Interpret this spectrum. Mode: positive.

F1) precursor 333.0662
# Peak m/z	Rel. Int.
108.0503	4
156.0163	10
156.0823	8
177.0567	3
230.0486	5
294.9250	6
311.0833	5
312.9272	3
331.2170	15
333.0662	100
Best ion formula, uncertain: C12H14N4NaO4S+. This scan alone may not settle the call. Eluted at 4.1 min.

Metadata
Mass spectrometer: impact
Sample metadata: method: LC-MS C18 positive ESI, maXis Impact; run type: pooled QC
